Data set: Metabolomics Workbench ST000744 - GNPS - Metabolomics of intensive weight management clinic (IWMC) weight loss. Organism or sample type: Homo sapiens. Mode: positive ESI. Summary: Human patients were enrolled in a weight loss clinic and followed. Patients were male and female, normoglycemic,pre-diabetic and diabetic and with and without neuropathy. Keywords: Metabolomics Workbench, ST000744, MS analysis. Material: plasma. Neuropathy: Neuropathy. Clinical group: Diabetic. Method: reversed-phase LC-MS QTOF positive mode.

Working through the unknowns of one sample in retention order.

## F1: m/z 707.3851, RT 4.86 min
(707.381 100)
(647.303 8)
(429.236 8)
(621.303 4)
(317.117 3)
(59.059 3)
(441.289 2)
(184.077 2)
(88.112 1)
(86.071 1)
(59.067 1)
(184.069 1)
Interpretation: Low-mass fragments fit 88.112 C5H14N+, 59.059 C2H7N2+.

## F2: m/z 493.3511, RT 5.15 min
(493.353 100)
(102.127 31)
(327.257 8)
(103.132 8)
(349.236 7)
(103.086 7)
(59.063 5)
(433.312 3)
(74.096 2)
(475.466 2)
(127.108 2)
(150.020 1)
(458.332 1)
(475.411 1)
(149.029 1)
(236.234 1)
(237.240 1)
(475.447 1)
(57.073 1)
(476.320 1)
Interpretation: Low-mass fragments fit 103.086 C4H11N2O+, 102.127 C6H16N+, 74.096 C4H12N+.

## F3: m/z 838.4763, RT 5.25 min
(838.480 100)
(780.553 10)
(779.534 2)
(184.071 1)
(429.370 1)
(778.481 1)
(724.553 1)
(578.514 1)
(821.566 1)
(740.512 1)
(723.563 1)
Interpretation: Best ion formula, uncertain: C48H69KN3O7+. This ion alone may not settle the call.

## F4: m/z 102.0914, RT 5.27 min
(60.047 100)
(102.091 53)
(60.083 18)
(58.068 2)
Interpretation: Best ion formula, uncertain: C5H12NO+.

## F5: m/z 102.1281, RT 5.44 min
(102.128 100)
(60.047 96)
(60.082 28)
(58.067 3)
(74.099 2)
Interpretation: Best ion formula, uncertain: C6H16N+. Some main peaks are unassigned, so the spectrum may be mixed.

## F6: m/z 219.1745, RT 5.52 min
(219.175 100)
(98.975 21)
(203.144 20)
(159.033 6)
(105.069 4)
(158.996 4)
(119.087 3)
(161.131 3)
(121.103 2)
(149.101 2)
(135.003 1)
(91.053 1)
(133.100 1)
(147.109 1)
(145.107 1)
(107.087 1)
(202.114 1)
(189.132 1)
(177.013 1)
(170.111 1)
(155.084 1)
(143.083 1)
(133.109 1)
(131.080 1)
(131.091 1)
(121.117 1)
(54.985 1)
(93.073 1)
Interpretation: Best ion formula, uncertain: C15H23O+. This spectrum alone may not be enough to confirm it.

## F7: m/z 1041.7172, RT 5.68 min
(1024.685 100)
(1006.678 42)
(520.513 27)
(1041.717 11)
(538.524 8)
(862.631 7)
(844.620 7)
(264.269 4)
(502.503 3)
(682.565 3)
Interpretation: Precursor loses NH3 to 1024.685, H2O + NH3 to 1006.678.

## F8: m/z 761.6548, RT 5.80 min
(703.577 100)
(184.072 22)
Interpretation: Probably SM 38:0;O2, C43H89N2O6P, as [M+H]+. (p = 0.74).
Fragment ions: 703.577 = C39H80N2O6P+ loss of C4H10 | 184.072 = C5H15NO4P+

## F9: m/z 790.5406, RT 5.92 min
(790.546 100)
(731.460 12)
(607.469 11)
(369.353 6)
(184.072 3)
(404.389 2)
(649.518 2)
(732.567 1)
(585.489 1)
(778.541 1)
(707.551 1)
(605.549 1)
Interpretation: Precursor loses C3H9N to 731.460, C2H8NO4P to 649.518.

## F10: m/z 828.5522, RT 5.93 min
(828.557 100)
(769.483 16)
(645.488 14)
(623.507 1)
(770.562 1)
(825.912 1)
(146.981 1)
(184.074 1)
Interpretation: The ion is C46H80NNaO8P+.

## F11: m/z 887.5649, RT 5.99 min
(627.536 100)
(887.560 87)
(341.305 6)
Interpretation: A weak lead: PI 38:4, C47H83O13P, [M+H]+. (p = 0.60).
Fragment ions: 887.560 = C47H84O13P+ (precursor) | 627.536 = C41H71O4+ | 341.305 = C21H41O3+

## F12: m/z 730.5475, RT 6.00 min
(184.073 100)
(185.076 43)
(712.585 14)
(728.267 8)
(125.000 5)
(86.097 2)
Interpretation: Best ion formula, uncertain: C40H77NO8P+. Class: Glycerophospholipids. (p = 0.77).
Fragment ions: 184.073 = C5H15NO4P+ | 125.000 = C2H6O4P+

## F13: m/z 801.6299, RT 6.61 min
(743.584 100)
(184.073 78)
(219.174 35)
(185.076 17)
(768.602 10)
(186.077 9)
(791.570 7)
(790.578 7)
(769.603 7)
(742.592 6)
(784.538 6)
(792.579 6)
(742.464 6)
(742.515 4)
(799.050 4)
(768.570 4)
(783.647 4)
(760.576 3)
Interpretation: A weak lead: PE-Cer 46:6;O2, C48H87N2O6P, [M+H-H2O]+. (p = 0.52).
Fragment ions: 769.603 = C47H82N2O4P+ loss of CH4O | 743.584 = C45H80N2O4P+ loss of C3H6O | 742.592 = C46H81NO4P+ loss of C2H5NO | 219.174 = C15H23O+ | 184.073 = C5H15NO4P+

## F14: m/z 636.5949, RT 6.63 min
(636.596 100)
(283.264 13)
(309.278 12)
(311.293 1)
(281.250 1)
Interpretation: Ion C40H78NO4+, likely [M]+ of C40H78NO4; structure open. Class: Fatty Acyls. (p = 0.86).
Fragment ions: 636.596 = C40H78NO4+ (precursor) | 311.293 = C20H39O2+ | 309.278 = C20H37O2+ | 283.264 = C18H35O2+
Chance of each structure for C40H78NO4 [M]+: CCCCCCCCC=CCCCCCCCC(=O)OCC[N+](C)(C)CCOC(=O)CCCCCCCCCCCCCCC (in silico): 0.21 | other: 0.79

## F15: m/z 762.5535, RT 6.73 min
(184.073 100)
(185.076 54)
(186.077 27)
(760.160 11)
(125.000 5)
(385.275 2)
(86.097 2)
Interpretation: Best ion formula, uncertain: C44H77NO7P+. (p = 0.78).
Fragment ions: 184.073 = C5H15NO4P+ | 125.000 = C2H6O4P+

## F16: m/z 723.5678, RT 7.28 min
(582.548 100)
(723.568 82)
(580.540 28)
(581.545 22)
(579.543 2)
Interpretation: Precursor loses C2H8NO4P to 582.548. Candidate ion formulas, none certain: C38H80N2O8P+ 0.16.

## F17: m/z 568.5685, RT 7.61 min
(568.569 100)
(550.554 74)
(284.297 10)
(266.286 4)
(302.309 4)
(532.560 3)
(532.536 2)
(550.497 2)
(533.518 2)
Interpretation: Precursor loses H2O to 550.554. Candidate ion formulas, none certain: C36H74NO3+ 0.95. Top candidate: [M+H]+ of C36H73NO3. Under C36H74NO3+: assigned ions: 550.554 C36H72NO2+, 266.286 C18H36N+. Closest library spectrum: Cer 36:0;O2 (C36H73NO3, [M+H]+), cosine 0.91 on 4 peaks; too weak to name it.

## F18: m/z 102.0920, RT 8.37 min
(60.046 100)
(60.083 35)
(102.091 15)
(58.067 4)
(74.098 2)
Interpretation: Best ion formula, uncertain: C5H12NO+. Some main peaks are unassigned, so the spectrum may be mixed.

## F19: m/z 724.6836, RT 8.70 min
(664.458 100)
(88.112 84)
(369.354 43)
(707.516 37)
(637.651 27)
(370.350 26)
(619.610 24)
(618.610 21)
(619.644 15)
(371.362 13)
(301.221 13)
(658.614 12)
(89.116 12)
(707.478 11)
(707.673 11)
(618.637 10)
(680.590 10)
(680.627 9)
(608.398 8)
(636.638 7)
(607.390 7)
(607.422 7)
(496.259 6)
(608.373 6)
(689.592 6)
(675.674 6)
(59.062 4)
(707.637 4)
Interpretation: Best ion formula, uncertain: C45H90NO5+.
